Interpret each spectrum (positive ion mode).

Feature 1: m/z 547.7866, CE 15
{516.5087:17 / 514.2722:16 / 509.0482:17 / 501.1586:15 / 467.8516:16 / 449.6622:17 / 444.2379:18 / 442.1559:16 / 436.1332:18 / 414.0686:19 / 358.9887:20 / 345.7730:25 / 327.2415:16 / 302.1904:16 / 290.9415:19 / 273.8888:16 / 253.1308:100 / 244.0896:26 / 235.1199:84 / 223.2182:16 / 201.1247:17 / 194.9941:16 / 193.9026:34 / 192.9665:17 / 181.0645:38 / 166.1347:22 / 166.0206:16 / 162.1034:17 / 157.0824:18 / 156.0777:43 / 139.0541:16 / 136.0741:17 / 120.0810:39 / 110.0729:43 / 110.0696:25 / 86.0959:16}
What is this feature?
No annotation. The spectrum may be mixed. Retention time: 3.4 min.

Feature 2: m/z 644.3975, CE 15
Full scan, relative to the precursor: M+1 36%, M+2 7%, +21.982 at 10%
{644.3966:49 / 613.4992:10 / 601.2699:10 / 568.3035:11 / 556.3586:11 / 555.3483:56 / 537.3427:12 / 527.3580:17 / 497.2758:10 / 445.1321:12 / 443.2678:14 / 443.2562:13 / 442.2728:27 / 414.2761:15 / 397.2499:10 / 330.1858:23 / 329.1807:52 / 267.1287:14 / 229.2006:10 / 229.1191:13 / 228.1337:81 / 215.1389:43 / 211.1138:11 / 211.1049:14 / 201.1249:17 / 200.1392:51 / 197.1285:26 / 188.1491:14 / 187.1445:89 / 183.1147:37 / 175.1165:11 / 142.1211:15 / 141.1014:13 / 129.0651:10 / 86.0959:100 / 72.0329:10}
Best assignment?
No confident match or formula. Retention time: 3.4 min.

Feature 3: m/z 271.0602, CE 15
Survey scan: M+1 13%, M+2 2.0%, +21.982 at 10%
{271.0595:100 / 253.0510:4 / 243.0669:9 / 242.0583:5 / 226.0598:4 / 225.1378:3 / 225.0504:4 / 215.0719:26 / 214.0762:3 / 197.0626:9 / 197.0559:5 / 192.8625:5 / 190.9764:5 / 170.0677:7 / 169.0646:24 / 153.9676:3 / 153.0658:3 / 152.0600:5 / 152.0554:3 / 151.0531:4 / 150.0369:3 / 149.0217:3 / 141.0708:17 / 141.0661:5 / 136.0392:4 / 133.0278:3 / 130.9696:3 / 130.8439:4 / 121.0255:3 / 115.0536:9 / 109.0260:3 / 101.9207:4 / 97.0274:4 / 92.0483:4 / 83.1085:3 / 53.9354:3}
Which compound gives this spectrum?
The ion is C15H11O5+. Retention time: 3.4 min.

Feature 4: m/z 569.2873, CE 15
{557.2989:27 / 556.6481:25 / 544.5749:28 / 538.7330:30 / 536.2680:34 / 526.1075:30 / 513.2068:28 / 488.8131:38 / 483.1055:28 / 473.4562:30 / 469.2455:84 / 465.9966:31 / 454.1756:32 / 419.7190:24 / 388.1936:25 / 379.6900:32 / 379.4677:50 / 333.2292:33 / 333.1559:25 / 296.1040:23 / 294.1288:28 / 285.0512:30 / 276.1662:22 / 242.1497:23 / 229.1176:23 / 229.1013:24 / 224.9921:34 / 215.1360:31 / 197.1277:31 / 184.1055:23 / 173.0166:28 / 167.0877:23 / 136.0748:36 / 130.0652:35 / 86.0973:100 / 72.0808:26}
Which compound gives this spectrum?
Not annotated. The spectrum may be mixed. Retention time: 3.5 min.

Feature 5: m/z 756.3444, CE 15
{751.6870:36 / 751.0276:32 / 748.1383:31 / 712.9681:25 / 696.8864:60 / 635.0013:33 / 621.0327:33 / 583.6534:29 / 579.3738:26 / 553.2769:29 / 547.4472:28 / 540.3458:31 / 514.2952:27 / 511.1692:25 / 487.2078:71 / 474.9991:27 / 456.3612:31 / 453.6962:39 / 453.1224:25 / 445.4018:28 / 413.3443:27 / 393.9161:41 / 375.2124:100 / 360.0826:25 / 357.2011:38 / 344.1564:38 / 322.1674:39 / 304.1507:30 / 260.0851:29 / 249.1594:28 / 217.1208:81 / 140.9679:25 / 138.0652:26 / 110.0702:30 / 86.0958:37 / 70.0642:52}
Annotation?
Formula candidates: C36H54NO16+ (58% of fragment height). The spectrum may be mixed. Retention time: 3.6 min.

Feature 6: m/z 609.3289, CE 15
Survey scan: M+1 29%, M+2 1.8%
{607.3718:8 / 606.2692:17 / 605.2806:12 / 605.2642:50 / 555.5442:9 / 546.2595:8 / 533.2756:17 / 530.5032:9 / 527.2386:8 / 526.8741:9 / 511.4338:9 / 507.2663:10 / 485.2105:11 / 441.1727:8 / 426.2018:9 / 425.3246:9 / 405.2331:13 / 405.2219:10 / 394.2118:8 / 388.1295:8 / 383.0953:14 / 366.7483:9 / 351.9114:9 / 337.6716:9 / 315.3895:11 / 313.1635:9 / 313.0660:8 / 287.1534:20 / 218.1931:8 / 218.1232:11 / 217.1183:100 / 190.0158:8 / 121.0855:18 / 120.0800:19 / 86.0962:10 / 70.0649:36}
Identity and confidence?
No confident match or formula. Retention time: 3.6 min.

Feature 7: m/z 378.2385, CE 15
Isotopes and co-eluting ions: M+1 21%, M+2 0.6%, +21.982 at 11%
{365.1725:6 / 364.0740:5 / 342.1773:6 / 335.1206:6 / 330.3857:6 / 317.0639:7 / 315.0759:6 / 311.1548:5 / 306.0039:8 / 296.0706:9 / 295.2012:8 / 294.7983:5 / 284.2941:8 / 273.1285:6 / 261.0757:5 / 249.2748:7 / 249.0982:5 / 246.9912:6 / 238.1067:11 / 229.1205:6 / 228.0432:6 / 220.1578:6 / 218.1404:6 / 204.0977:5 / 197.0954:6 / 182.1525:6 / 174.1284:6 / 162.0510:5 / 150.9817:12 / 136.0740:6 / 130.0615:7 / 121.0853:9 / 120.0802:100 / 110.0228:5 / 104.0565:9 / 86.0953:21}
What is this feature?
Tentative composition C20H32N3O4+. Retention time: 3.7 min.
Annotated peaks: 86.0953 C5H12N+; 110.0228 C5H4NO2+; 120.0802 C8H10N+; 130.0615 C4H8N3O2+; 162.0510 C4H8N3O4+; 174.1284 C12H16N+; 182.1525 C11H20NO+; 197.0954 C14H13O+; 204.0977 C7H14N3O4+; 218.1404 C10H20NO4+; 238.1067 C12H16NO4+; 295.2012 C16H27N2O3+ (loss of C4H5NO)
Chance of each structure for C20H31N3O4 [M+H]+: Phe-Val-Ile, CCC(C)C(NC(=O)C(NC(=O)C(N)Cc1ccccc1)C(C)C)C(=O)O 14%; Phe-Ile-Val, CCC(C)C(NC(=O)C(N)Cc1ccccc1)C(=O)NC(C(=O)O)C(C)C 9%; Phe-Val-Leu, CC(C)CC(NC(=O)C(NC(=O)C(N)Cc1ccccc1)C(C)C)C(=O)O 5%; Phe-Leu-Val, CC(C)CC(NC(=O)C(N)Cc1ccccc1)C(=O)NC(C(=O)O)C(C)C 5%; CCOC(=O)C(C)NC(=O)C(NC(=O)C(N)Cc1ccccc1)C(C)CC (in silico) 3%; none of these 64%

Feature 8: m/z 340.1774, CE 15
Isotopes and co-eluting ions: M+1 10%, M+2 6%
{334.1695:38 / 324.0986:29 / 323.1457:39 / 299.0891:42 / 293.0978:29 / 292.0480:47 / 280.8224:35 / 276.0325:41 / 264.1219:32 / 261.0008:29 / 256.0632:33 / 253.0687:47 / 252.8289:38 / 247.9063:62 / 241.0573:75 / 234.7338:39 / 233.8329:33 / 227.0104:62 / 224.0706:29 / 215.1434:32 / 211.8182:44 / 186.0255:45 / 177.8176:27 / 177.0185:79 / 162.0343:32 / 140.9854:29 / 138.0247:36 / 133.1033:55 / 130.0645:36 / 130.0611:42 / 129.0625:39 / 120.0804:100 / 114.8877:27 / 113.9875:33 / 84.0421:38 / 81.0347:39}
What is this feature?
No annotation. Retention time: 3.8 min.

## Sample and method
Acquired on: Waters SYNAPT G2-S
